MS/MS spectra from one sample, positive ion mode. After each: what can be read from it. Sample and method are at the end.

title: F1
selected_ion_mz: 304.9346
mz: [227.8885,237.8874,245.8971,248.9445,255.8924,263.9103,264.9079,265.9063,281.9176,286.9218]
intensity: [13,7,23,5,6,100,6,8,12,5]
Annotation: Reads as inorganic or metal-containing ion. Observed at 9 s.

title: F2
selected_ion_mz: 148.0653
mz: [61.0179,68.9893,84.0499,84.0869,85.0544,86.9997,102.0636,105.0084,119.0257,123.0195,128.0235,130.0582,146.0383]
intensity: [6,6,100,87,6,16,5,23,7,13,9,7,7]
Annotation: Losses from the precursor: CH2O2 + H2O to 84.0499. No confident formula. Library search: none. Observed at 35 s.

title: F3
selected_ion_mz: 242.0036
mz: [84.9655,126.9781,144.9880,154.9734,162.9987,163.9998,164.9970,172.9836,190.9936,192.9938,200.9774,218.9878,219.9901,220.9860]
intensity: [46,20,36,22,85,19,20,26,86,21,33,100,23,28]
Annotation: Reads as inorganic or metal-containing ion. Observed at 19 s.

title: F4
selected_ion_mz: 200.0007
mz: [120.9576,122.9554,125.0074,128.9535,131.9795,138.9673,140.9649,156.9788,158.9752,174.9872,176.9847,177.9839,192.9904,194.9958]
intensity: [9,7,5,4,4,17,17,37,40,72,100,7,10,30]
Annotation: Reads as inorganic or metal-containing ion. Observed at 3 s.

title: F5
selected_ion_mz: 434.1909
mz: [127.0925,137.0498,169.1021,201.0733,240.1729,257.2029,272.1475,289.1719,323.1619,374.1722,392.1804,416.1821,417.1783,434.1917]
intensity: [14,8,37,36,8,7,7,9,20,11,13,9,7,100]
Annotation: Likely formula C17H31N5O4S2 ([M+H]+, ion C17H32N5O4S2+). This scan alone may not settle the call. Observed at 41 s.
Fragment ions: m/z 169.1021 C13H13+; m/z 201.0733 C13H13S+; m/z 240.1729 C12H22N3O2+ loss of C5H10N2O2S2; m/z 289.1719 C12H25N4O2S+ loss of C5H7NO2S; m/z 392.1804 C15H30N5O3S2+ loss of C2H2O; m/z 416.1821 C17H30N5O3S2+ loss of H2O; m/z 434.1917 precursor

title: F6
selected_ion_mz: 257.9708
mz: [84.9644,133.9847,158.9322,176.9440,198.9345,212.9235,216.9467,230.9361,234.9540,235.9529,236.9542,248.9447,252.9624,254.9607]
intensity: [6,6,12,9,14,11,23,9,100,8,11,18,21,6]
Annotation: Reads as inorganic or metal-containing ion. Observed at 6 s.

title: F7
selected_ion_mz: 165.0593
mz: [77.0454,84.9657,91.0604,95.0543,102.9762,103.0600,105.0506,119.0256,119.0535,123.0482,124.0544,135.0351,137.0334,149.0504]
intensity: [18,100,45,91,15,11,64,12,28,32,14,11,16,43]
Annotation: Reads as inorganic or metal-containing ion. This scan alone may not settle the call. Observed at 27 s.

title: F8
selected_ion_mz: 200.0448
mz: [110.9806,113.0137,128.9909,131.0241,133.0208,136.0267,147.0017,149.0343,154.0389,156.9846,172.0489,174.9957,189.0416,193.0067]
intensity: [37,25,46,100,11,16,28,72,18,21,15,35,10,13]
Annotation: Losses from the precursor: CO to 172.0489, CH2O2 to 154.0389. No confident formula. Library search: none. Observed at 28 s.

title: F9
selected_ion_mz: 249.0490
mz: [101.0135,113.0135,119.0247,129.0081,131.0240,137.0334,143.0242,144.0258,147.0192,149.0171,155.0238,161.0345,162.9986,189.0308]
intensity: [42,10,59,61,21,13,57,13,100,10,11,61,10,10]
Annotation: Reads as calcium adduct ion (CaC11H14N2Cl+). Observed at 21 s.

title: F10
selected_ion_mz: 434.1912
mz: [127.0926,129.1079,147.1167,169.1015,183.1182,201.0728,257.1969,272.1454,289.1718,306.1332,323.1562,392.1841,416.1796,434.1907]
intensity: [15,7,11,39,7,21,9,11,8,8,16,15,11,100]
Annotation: Likely formula C17H31N5O4S2 ([M+H]+, ion C17H32N5O4S2+). This scan alone may not settle the call. Observed at 39 s.
Fragment ions: m/z 147.1167 C11H15+; m/z 169.1015 C13H13+; m/z 183.1182 C14H15+; m/z 272.1454 C12H22N3O2S+ loss of C5H10N2O2S; m/z 289.1718 C12H25N4O2S+ loss of C5H7NO2S; m/z 306.1332 C12H24N3O2S2+ loss of C5H8N2O2; m/z 323.1562 C15H23N4O2S+ loss of C2H9NO2S; m/z 416.1796 C17H30N5O3S2+ loss of H2O; m/z 434.1907 precursor

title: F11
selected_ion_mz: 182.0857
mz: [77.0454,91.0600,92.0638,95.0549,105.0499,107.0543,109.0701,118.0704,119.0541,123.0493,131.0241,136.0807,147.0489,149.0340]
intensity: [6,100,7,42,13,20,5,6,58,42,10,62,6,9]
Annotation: Losses from the precursor: CH2O2 to 136.0807, C2H5NO2 to 107.0543. No confident formula. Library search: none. Observed at 30 s.

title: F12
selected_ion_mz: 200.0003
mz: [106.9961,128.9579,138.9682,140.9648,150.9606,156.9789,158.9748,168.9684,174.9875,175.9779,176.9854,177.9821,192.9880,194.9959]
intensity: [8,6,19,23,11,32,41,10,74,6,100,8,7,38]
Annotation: Reads as inorganic or metal-containing ion. Observed at 6 s.

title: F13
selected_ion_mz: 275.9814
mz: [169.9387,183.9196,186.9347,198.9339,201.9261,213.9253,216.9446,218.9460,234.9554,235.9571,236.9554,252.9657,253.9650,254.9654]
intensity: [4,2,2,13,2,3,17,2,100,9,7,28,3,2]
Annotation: Reads as inorganic or metal-containing ion. Observed at 5 s.

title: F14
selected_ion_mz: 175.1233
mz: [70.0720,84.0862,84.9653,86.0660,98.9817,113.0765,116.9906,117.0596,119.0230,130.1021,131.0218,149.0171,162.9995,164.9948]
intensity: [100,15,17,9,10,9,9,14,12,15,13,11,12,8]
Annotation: Losses from the precursor: CH3NO to 130.1021. No confident formula. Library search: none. Observed at 18 s.

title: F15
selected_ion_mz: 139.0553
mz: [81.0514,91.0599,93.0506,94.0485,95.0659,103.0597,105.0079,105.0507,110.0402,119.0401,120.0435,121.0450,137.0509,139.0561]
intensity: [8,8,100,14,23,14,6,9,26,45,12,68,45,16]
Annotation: Losses from the precursor: H2O to 121.0450, CO2 to 95.0659, CH2O2 to 93.0506. No confident formula. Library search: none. Observed at 22 s.

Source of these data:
Organism: Mus musculus
Acquired on: impact
Preparation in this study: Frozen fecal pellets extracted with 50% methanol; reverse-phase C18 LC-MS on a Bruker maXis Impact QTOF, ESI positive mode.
Time: day 21 post-infection
Treatment: Trypanosoma cruzi infection (CL+Luc)
Extract: 50% methanol
Latitude and longitude as deposited: 32.84 N, 117.26 W
Health: Chagas disease (infected)
Material: feces
Method: LC-MS C18 positive ESI, maXis Impact
Infection phase: post
Accession: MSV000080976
